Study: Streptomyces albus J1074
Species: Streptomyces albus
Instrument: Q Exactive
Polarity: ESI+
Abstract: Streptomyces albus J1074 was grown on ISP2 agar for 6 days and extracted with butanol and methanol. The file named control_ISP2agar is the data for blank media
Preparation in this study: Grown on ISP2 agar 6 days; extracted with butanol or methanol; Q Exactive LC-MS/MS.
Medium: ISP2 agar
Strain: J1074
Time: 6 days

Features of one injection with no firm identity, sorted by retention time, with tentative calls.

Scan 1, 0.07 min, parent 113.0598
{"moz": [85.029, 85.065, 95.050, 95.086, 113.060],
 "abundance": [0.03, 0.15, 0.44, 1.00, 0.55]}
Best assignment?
Ion C6H9O2+, likely [M+H]+ of C6H8O2; structure open.

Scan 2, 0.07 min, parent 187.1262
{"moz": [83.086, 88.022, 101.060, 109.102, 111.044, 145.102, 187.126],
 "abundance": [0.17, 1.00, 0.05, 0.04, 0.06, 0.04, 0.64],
 "assignment": ["C6H11+", "C3H6NS+", "", "C8H13+", "", "", "precursor"]}
Best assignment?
Ion C9H19N2S+, likely [M+H]+ of C9H18N2S; structure open. A better scan would help confirm this.

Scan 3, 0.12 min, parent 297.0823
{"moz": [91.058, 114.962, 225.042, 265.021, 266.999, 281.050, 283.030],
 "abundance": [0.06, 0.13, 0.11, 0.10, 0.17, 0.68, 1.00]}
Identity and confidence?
Reads as iron adduct ion (FeC10H25O4S+).

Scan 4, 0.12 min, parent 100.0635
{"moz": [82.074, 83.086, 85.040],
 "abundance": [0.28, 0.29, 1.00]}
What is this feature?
Small ions: 85.040 C3H5N2O+. Formula: undetermined. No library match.

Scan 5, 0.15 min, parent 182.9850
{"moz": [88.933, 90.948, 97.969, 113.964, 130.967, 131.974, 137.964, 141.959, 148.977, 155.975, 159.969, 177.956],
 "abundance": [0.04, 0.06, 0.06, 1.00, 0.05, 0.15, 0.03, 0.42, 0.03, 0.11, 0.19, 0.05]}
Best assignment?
Likely inorganic or metal-containing ion.

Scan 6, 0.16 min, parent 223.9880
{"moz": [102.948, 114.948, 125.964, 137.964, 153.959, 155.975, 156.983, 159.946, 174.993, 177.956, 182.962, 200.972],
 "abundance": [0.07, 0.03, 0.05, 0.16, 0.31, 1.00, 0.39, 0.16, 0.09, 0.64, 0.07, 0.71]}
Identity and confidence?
Likely inorganic or metal-containing ion.

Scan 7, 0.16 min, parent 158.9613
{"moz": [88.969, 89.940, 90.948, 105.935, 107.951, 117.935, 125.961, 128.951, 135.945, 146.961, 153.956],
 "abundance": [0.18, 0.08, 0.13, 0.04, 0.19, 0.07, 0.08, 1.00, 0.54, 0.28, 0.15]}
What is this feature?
Likely inorganic or metal-containing ion.

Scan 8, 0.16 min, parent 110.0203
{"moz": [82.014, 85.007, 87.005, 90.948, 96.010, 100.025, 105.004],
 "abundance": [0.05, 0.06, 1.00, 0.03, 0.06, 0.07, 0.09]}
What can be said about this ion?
Reads as magnesium adduct ion (MgC2H4N3O+).

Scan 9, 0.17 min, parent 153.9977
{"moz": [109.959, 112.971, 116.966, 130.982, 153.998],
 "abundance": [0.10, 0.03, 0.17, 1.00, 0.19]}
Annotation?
Likely inorganic or metal-containing ion.

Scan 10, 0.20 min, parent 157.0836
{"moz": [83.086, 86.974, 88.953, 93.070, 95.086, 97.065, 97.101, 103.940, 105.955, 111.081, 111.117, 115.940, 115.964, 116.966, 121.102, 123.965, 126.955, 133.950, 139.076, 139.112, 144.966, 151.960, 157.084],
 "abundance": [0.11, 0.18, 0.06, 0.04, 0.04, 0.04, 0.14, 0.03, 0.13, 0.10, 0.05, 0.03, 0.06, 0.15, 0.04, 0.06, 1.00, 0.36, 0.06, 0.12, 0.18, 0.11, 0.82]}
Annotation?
Formula: undetermined. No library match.

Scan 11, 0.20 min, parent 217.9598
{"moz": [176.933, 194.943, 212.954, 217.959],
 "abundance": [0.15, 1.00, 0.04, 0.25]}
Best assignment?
Likely inorganic or metal-containing ion.

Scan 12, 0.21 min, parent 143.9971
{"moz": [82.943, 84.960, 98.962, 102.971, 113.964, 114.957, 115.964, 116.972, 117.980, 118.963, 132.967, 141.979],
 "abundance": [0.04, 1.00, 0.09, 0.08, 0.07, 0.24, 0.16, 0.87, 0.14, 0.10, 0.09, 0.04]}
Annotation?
Likely inorganic or metal-containing ion.

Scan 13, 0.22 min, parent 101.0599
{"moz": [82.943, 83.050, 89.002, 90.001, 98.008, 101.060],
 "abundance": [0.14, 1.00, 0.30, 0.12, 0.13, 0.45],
 "assignment": ["", "C5H7O+", "", "", "", "precursor"]}
Which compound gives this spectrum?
Ion C5H9O2+, likely [M+H]+ of C5H8O2; structure open.
Ranked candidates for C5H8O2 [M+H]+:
0.14 Glutaraldehyde, O=CCCCC=O
0.03 3,3-Dimethylacrylic acid, CC(C)=CC(=O)O
0.83 something else

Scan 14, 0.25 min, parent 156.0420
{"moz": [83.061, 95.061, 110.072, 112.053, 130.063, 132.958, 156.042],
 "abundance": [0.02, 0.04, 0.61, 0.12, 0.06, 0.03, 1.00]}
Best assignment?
Losses from the precursor: CO2 to 112.053. Formula: undetermined. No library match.

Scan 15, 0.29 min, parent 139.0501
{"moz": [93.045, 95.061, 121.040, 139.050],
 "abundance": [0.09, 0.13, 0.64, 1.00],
 "assignment": ["C5H5N2+", "C5H7N2+", "C6H5N2O+", "precursor"]}
Identity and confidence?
Likely Urocanic acid, O=C(O)C=Cc1cnc[nH]1 (C6H6N2O2, [M+H]+). Class: Azoles.
Ranked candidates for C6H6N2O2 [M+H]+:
0.81 Urocanic acid, O=C(O)C=Cc1cnc[nH]1
0.19 something else
